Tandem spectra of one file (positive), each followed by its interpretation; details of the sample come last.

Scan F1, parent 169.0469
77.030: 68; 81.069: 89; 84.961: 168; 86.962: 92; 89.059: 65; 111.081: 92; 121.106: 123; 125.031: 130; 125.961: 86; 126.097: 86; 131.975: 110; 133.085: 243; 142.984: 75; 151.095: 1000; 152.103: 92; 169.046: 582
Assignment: Tentative composition C6H10NaO4+. Another ion of the same compound would help confirm this. Some main peaks are unassigned, so the spectrum may be mixed. Retention 56 s.

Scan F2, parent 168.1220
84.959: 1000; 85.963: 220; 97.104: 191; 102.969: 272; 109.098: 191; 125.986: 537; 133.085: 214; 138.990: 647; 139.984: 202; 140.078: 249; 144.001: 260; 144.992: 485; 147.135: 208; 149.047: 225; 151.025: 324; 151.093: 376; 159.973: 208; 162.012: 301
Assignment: The ion is C6H18NO4+. This scan alone may not settle the call. Some main peaks are unassigned, so the spectrum may be mixed. Retention 76 s.

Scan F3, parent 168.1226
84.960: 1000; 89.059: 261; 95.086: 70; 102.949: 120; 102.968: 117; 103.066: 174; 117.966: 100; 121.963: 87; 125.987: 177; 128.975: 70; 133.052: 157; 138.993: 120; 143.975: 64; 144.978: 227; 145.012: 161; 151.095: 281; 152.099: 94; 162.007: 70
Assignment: The ion is C6H18NO4+. This scan alone may not settle the call. Some main peaks are unassigned, so the spectrum may be mixed. Retention 99 s.

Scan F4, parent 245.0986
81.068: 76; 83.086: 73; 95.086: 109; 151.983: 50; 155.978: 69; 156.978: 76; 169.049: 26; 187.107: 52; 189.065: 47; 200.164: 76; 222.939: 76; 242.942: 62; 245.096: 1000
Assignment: Formula: undetermined. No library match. Retention 107 s.

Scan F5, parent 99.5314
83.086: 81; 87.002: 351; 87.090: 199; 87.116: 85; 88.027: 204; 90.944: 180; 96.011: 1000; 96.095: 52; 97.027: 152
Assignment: Formula: undetermined. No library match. Retention 125 s.

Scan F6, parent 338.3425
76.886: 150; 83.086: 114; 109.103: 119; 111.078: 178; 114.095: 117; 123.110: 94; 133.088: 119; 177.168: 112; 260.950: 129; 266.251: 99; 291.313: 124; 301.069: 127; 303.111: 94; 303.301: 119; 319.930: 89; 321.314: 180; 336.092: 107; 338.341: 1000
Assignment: Tentative composition C22H44NO+. Retention 168 s.

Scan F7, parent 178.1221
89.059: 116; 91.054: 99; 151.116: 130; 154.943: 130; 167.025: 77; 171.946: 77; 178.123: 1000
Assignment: The ion is C11H16NO+. This scan alone may not settle the call. Retention 219 s.

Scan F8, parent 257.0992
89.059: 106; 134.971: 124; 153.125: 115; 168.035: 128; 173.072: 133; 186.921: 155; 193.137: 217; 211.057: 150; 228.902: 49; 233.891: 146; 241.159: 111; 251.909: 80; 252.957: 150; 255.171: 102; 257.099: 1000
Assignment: Mass differences fit C2H6O to 211.057. Formula: undetermined. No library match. Retention 247 s.

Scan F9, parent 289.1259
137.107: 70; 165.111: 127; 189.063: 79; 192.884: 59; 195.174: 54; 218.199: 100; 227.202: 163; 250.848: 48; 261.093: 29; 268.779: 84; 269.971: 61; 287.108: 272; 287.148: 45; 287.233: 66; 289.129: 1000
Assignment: Mass differences fit C2H4 to 261.093. Formula: undetermined. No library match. Retention 325 s.

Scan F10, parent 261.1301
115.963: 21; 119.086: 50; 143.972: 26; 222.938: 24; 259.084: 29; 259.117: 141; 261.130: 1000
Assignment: Formula candidates: C16H21OS+ (48% of fragment height). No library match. Retention 365 s.

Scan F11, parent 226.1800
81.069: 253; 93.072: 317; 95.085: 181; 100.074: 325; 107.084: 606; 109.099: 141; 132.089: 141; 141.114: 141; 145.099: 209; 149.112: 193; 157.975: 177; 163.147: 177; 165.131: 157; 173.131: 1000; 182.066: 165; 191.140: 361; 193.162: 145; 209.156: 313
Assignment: Formula: undetermined. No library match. Retention 383 s.

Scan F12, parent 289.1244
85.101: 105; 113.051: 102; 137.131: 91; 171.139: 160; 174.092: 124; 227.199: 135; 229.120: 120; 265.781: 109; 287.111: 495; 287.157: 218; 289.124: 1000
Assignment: Formula: undetermined. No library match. Retention 483 s.

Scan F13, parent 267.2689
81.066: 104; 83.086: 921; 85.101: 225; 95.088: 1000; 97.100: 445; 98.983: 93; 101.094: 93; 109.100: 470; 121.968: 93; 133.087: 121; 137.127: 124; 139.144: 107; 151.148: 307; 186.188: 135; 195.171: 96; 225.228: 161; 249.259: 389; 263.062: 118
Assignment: Tentative composition C18H35O+. The call may need more than this one scan. Retention 530 s.

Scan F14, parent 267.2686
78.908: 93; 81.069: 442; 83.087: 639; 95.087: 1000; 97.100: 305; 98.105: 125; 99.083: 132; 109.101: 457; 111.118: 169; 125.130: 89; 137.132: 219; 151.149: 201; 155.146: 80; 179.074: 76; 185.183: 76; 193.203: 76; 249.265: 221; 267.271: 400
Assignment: The ion is C18H35O+. This scan alone may not settle the call. Retention 562 s.

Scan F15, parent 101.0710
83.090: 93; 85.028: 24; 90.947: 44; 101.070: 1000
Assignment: Tentative composition C4H9N2O+. Retention 605 s.

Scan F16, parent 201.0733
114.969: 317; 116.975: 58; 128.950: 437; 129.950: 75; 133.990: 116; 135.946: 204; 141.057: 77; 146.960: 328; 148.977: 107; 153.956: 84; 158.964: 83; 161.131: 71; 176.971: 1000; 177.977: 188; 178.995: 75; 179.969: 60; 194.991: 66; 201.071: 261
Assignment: Likely inorganic or metal-containing ion. (p = 0.80). Retention 679 s.

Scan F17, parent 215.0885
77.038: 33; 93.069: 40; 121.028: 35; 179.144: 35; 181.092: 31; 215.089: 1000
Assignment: Tentative composition C14H15S+. This scan alone may not settle the call. Retention 711 s.

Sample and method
Mass spectrometer: maXis
Method: RP C18 LC-MS/MS positive, maXis qTOF
Run type: blank
Study: AMG 500 antibiotics 09222016
Tags: Fecal, American Gut, antibiotic
